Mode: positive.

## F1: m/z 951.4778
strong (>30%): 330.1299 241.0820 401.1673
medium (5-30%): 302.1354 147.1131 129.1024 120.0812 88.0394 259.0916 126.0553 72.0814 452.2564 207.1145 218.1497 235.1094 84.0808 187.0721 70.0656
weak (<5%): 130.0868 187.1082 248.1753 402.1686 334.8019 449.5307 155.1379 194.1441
Low-mass fragments fit 147.1131 C6H15N2O2+, 126.0553 C6H8NO2+, 120.0812 C8H10N+, 88.0394 C3H6NO2+, 84.0808 C5H10N+, 72.0814 C4H10N+, 70.0656 C4H8N+. Often a marker: 120.0812 (phenylalanine immonium); isomers are possible. RT = 168 s

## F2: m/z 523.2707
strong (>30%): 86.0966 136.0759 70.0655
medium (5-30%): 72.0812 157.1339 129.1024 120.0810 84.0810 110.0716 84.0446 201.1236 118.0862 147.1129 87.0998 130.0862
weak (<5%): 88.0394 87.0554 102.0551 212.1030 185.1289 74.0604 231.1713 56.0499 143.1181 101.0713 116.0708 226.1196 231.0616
Low-mass fragments fit 157.1339 C8H17N2O+, 147.1129 C6H15N2O2+, 120.0810 C8H10N+, 118.0862 C5H12NO2+, 86.0966 C5H12N+, 84.0810 C5H10N+, 84.0446 C4H6NO+, 72.0812 C4H10N+, 70.0655 C4H8N+. Often a marker: 120.0810 (phenylalanine immonium), 86.0966 (leucine or isoleucine immonium), 70.0655 (proline immonium); isomers are possible. RT = 182 s

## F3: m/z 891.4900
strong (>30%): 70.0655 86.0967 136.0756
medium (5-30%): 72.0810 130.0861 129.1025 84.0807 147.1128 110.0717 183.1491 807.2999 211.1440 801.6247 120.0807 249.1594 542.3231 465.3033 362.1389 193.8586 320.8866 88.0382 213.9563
Low-mass fragments fit 147.1128 C6H15N2O2+, 129.1025 C6H13N2O+, 120.0807 C8H10N+, 86.0967 C5H12N+, 84.0807 C5H10N+, 72.0810 C4H10N+, 70.0655 C4H8N+. Often a marker: 86.0967 (leucine or isoleucine immonium), 70.0655 (proline immonium); isomers are possible. RT = 183 s

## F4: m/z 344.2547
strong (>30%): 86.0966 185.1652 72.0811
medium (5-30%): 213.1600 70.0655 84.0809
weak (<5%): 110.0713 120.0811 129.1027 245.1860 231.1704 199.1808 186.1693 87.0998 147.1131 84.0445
Tentatively Val-Leu-Ile, CCC(C)C(NC(=O)C(CC(C)C)NC(=O)C(N)C(C)C)C(=O)O or a related isomer (C17H33N3O4, [M+H]+). Likely class: Polypeptides. Estimated probability 0.52. RT = 168 s.
Chance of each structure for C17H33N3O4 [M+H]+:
- Val-Ile-Ile, CCC(C)C(NC(=O)C(NC(=O)C(N)C(C)C)C(C)CC)C(=O)O 6%
- Val-Ile-Leu, CCC(C)C(NC(=O)C(N)C(C)C)C(=O)NC(CC(C)C)C(=O)O 4%
- Val-Leu-Ile, CCC(C)C(NC(=O)C(CC(C)C)NC(=O)C(N)C(C)C)C(=O)O 3%
- not listed 87%
Peaks:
- m/z 245.1860 C12H25N2O3+
- m/z 213.1600 C11H21N2O2+
- m/z 185.1652 C10H21N2O+
- m/z 129.1027 C6H13N2O+
- m/z 120.0811 C8H10N+
- m/z 110.0713 C5H8N3+
- m/z 86.0966 C5H12N+
- m/z 84.0809 C5H10N+
- m/z 72.0811 C4H10N+
- m/z 70.0655 C4H8N+

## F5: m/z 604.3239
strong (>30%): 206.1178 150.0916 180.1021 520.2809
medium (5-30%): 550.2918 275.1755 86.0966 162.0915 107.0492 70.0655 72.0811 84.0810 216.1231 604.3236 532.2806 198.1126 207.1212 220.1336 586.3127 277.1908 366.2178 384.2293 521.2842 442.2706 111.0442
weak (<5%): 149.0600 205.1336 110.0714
Best ion formula, uncertain: C31H46N3O9+. Estimated probability 0.59. RT = 159 s.
Chance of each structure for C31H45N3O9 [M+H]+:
- O=C(CCc1ccc(O)cc1)NCCCN(CCCCNCC(=O)C(O)C(O)C(O)CO)C(=O)CCc1ccc(O)cc1 (in silico) 14%
- not listed 86%
Peaks:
- m/z 604.3236 C31H46N3O9+ (precursor)
- m/z 586.3127 C31H44N3O8+
- m/z 550.2918 C31H40N3O6+
- m/z 532.2806 C31H38N3O5+
- m/z 520.2809 C30H38N3O5+
- m/z 442.2706 C25H36N3O4+
- m/z 384.2293 C22H30N3O3+
- m/z 366.2178 C22H28N3O2+
- m/z 277.1908 C16H25N2O2+
- m/z 275.1755 C16H23N2O2+
- m/z 220.1336 C13H18NO2+
- m/z 216.1231 C10H18NO4+
- m/z 206.1178 C12H16NO2+
- m/z 205.1336 C12H17N2O+
- m/z 198.1126 C10H16NO3+
- m/z 180.1021 C10H14NO2+
- m/z 162.0915 C10H12NO+
- m/z 150.0916 C9H12NO+
- m/z 149.0600 C9H9O2+
- m/z 111.0442 C6H7O2+
- m/z 110.0714 C5H8N3+
- m/z 107.0492 C7H7O+
- m/z 86.0966 C5H12N+
- m/z 84.0810 C5H10N+
- m/z 72.0811 C4H10N+
- m/z 70.0655 C4H8N+

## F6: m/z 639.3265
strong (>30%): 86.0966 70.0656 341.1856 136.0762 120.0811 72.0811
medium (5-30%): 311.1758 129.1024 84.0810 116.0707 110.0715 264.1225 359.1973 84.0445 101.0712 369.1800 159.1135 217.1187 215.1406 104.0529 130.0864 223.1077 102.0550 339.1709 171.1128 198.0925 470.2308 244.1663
C30H47N4O11+; most likely C30H46N4O11 as [M+H]+. No structure assigned. A better scan would help confirm this. Estimated probability 0.77. RT = 163 s.
Peaks:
- m/z 369.1800 C21H25N2O4+
- m/z 359.1973 C20H27N2O4+
- m/z 341.1856 C20H25N2O3+
- m/z 339.1709 C20H23N2O3+
- m/z 311.1758 C19H23N2O2+
- m/z 264.1225 C14H18NO4+
- m/z 244.1663 C11H22N3O3+
- m/z 223.1077 C11H15N2O3+
- m/z 217.1187 C9H17N2O4+
- m/z 198.0925 C13H12NO+
- m/z 171.1128 C8H15N2O2+
- m/z 159.1135 C7H15N2O2+
- m/z 136.0762 C8H10NO+
- m/z 130.0864 C6H12NO2+
- m/z 129.1024 C6H13N2O+
- m/z 120.0811 C8H10N+
- m/z 116.0707 C5H10NO2+
- m/z 110.0715 C5H8N3+
- m/z 102.0550 C4H8NO2+
- m/z 101.0712 C4H9N2O+
- m/z 86.0966 C5H12N+
- m/z 84.0810 C5H10N+
- m/z 84.0445 C4H6NO+
- m/z 72.0811 C4H10N+
- m/z 70.0656 C4H8N+

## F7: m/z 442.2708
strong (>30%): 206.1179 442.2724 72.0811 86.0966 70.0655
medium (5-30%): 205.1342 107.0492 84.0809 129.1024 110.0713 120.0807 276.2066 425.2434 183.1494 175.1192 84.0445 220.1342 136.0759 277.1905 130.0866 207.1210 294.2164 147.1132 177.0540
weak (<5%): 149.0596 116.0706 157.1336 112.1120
C25H36N3O4+; most likely C25H35N3O4 as [M+H]+. No structure assigned. Likely class: Phenols. Estimated probability 0.83. RT = 162 s.
Chance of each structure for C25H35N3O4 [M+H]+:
- NCCCCN(CCCNC(=O)CCc1ccc(O)cc1)C(=O)CCc1ccc(O)cc1 (in silico) 9%
- O=C(CCc1ccc(O)cc1)NCCCCNCCCNC(=O)CCc1ccc(O)cc1 (in silico) 5%
- not listed 86%
Peaks:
- m/z 442.2724 C25H36N3O4+ (precursor)
- m/z 425.2434 C25H33N2O4+
- m/z 294.2164 C16H28N3O2+
- m/z 277.1905 C16H25N2O2+
- m/z 276.2066 C16H26N3O+
- m/z 220.1342 C13H18NO2+
- m/z 206.1179 C12H16NO2+
- m/z 205.1342 C12H17N2O+
- m/z 183.1494 C10H19N2O+
- m/z 177.0540 C10H9O3+
- m/z 157.1336 C8H17N2O+
- m/z 149.0596 C9H9O2+
- m/z 147.1132 C6H15N2O2+
- m/z 136.0759 C8H10NO+
- m/z 130.0866 C6H12NO2+
- m/z 129.1024 C6H13N2O+
- m/z 120.0807 C8H10N+
- m/z 116.0706 C5H10NO2+
- m/z 112.1120 C7H14N+
- m/z 110.0713 C5H8N3+
- m/z 107.0492 C7H7O+
- m/z 86.0966 C5H12N+
- m/z 84.0809 C5H10N+
- m/z 84.0445 C4H6NO+
- m/z 72.0811 C4H10N+
- m/z 70.0655 C4H8N+

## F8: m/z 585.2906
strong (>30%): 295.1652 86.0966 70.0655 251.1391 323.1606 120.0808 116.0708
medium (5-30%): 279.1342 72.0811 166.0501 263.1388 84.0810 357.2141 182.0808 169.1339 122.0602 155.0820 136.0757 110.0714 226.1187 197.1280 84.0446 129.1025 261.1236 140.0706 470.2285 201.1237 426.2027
Best ion formula, uncertain: C25H41N6O10+. This ion alone may not settle the call. Estimated probability 0.61. RT = 175 s.
Peaks:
- m/z 426.2027 C23H28N3O5+
- m/z 323.1606 C16H23N2O5+
- m/z 295.1652 C15H23N2O4+
- m/z 263.1388 C14H19N2O3+
- m/z 261.1236 C14H17N2O3+
- m/z 251.1391 C13H19N2O3+
- m/z 226.1187 C10H16N3O3+
- m/z 201.1237 C9H17N2O3+
- m/z 197.1280 C10H17N2O2+
- m/z 182.0808 C9H12NO3+
- m/z 169.1339 C9H17N2O+
- m/z 166.0501 C8H8NO3+
- m/z 155.0820 C7H11N2O2+
- m/z 140.0706 C7H10NO2+
- m/z 136.0757 C8H10NO+
- m/z 129.1025 C6H13N2O+
- m/z 122.0602 C7H8NO+
- m/z 120.0808 C8H10N+
- m/z 116.0708 C5H10NO2+
- m/z 110.0714 C5H8N3+
- m/z 86.0966 C5H12N+
- m/z 84.0810 C5H10N+
- m/z 84.0446 C4H6NO+
- m/z 72.0811 C4H10N+
- m/z 70.0655 C4H8N+

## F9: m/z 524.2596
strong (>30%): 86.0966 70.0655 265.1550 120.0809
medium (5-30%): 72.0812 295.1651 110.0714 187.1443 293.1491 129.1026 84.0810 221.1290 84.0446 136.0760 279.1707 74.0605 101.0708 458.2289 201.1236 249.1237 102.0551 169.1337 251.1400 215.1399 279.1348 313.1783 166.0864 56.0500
Best ion formula, uncertain: C25H38N3O9+. This ion alone may not settle the call. Estimated probability 0.71. RT = 161 s.
Peaks:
- m/z 458.2289 C24H32N3O6+
- m/z 295.1651 C15H23N2O4+
- m/z 293.1491 C15H21N2O4+
- m/z 279.1707 C15H23N2O3+
- m/z 279.1348 C14H19N2O4+
- m/z 265.1550 C14H21N2O3+
- m/z 251.1400 C13H19N2O3+
- m/z 249.1237 C13H17N2O3+
- m/z 221.1290 C12H17N2O2+
- m/z 215.1399 C10H19N2O3+
- m/z 201.1236 C9H17N2O3+
- m/z 187.1443 C9H19N2O2+
- m/z 169.1337 C9H17N2O+
- m/z 166.0864 C9H12NO2+
- m/z 136.0760 C8H10NO+
- m/z 129.1026 C6H13N2O+
- m/z 120.0809 C8H10N+
- m/z 110.0714 C5H8N3+
- m/z 102.0551 C4H8NO2+
- m/z 101.0708 C4H9N2O+
- m/z 86.0966 C5H12N+
- m/z 84.0810 C5H10N+
- m/z 84.0446 C4H6NO+
- m/z 74.0605 C3H8NO+
- m/z 72.0812 C4H10N+
- m/z 70.0655 C4H8N+
- m/z 56.0500 C3H6N+

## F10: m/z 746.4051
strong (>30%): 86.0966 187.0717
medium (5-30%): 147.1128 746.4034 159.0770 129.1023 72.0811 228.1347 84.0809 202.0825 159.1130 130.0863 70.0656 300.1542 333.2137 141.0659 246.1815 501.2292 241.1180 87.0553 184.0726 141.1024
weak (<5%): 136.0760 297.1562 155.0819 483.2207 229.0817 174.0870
Best ion formula, uncertain: C31H56N9O12+. Estimated probability 0.58. RT = 164 s.
Peaks:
- m/z 746.4034 C31H56N9O12+ (precursor)
- m/z 246.1815 C11H24N3O3+
- m/z 241.1180 C11H17N2O4+
- m/z 228.1347 C10H18N3O3+
- m/z 202.0825 C7H12N3O4+
- m/z 187.0717 C7H11N2O4+
- m/z 184.0726 C7H10N3O3+
- m/z 159.1130 C7H15N2O2+
- m/z 159.0770 C6H11N2O3+
- m/z 147.1128 C6H15N2O2+
- m/z 141.1024 C7H13N2O+
- m/z 141.0659 C6H9N2O2+
- m/z 136.0760 C8H10NO+
- m/z 130.0863 C6H12NO2+
- m/z 129.1023 C6H13N2O+
- m/z 87.0553 C3H7N2O+
- m/z 86.0966 C5H12N+
- m/z 84.0809 C5H10N+
- m/z 72.0811 C4H10N+
- m/z 70.0656 C4H8N+

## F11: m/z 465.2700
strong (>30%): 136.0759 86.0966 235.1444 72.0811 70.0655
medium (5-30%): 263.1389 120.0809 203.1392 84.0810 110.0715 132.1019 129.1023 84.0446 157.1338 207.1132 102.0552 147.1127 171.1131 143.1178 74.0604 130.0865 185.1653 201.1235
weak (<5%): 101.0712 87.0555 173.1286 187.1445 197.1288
Best ion formula, uncertain: C23H37N4O6+. Estimated probability 0.71. RT = 164 s.
Peaks:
- m/z 263.1389 C14H19N2O3+
- m/z 235.1444 C13H19N2O2+
- m/z 207.1132 C11H15N2O2+
- m/z 203.1392 C9H19N2O3+
- m/z 201.1235 C9H17N2O3+
- m/z 197.1288 C10H17N2O2+
- m/z 187.1445 C9H19N2O2+
- m/z 185.1653 C10H21N2O+
- m/z 173.1286 C8H17N2O2+
- m/z 171.1131 C8H15N2O2+
- m/z 157.1338 C8H17N2O+
- m/z 147.1127 C6H15N2O2+
- m/z 143.1178 C7H15N2O+
- m/z 136.0759 C8H10NO+
- m/z 132.1019 C6H14NO2+
- m/z 130.0865 C6H12NO2+
- m/z 129.1023 C6H13N2O+
- m/z 120.0809 C8H10N+
- m/z 110.0715 C5H8N3+
- m/z 102.0552 C4H8NO2+
- m/z 101.0712 C4H9N2O+
- m/z 87.0555 C3H7N2O+
- m/z 86.0966 C5H12N+
- m/z 84.0810 C5H10N+
- m/z 84.0446 C4H6NO+
- m/z 74.0604 C3H8NO+
- m/z 72.0811 C4H10N+
- m/z 70.0655 C4H8N+

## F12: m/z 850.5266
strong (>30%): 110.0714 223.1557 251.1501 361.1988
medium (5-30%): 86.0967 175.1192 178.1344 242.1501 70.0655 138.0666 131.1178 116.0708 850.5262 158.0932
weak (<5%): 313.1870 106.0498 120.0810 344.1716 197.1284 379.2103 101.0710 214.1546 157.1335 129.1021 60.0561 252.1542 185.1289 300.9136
Low-mass fragments fit 116.0708 C5H10NO2+, 86.0967 C5H12N+, 70.0655 C4H8N+. Often a marker: 86.0967 (leucine or isoleucine immonium); isomers are possible. RT = 164 s

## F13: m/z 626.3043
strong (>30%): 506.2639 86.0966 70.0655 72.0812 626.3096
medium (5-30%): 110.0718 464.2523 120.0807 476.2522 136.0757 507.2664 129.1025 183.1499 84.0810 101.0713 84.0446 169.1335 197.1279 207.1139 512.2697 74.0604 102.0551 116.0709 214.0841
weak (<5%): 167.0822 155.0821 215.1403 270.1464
Best ion formula, uncertain: C26H45N5NaO11+. This ion alone may not settle the call. Estimated probability 0.56. RT = 161 s.
Peaks:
- m/z 506.2639 C24H36N5O7+
- m/z 214.0841 C11H13NNaO2+
- m/z 197.1279 C10H17N2O2+
- m/z 183.1499 C10H19N2O+
- m/z 169.1335 C9H17N2O+
- m/z 167.0822 C8H11N2O2+
- m/z 155.0821 C7H11N2O2+
- m/z 136.0757 C8H10NO+
- m/z 129.1025 C6H13N2O+
- m/z 120.0807 C8H10N+
- m/z 116.0709 C5H10NO2+
- m/z 110.0718 C5H8N3+
- m/z 102.0551 C4H8NO2+
- m/z 101.0713 C4H9N2O+
- m/z 86.0966 C5H12N+
- m/z 84.0810 C5H10N+
- m/z 84.0446 C4H6NO+
- m/z 74.0604 C3H8NO+
- m/z 72.0812 C4H10N+
- m/z 70.0655 C4H8N+

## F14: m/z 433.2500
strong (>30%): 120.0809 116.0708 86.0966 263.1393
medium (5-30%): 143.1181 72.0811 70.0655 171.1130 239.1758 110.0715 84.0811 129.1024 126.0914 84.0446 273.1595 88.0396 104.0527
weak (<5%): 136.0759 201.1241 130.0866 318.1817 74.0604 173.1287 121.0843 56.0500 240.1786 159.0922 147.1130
Low-mass fragments fit 143.1181 C7H15N2O+, 120.0809 C8H10N+, 116.0708 C5H10NO2+, 88.0396 C3H6NO2+, 86.0966 C5H12N+, 84.0811 C5H10N+, 84.0446 C4H6NO+, 72.0811 C4H10N+, 70.0655 C4H8N+. Often a marker: 120.0809 (phenylalanine immonium), 86.0966 (leucine or isoleucine immonium), 70.0655 (proline immonium); isomers are possible. Formula candidates: C27H33N2O3+, score 0.13. RT = 169 s

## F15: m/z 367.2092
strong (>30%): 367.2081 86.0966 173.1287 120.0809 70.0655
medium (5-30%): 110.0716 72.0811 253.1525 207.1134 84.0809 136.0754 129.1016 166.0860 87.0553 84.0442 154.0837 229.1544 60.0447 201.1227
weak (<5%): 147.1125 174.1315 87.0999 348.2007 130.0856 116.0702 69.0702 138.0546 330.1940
Low-mass fragments fit 147.1125 C6H15N2O2+, 120.0809 C8H10N+, 87.0553 C3H7N2O+, 86.0966 C5H12N+, 84.0809 C5H10N+, 84.0442 C4H6NO+, 72.0811 C4H10N+, 70.0655 C4H8N+, 60.0447 C2H6NO+. Often a marker: 120.0809 (phenylalanine immonium), 86.0966 (leucine or isoleucine immonium), 84.0809 (lysine or pipecolate immonium); isomers are possible. Formula candidates: C16H27N6O4+, score 0.14. RT = 173 s

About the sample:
Source: Mus musculus
Mass spectrometer: Q Exactive
Run details: method: reverse phase C18, positive ESI, Q Exactive; material: caecum; extract: methanol-water (1:1)
Study: ABX 3D Mouse Plates 1-16
MassIVE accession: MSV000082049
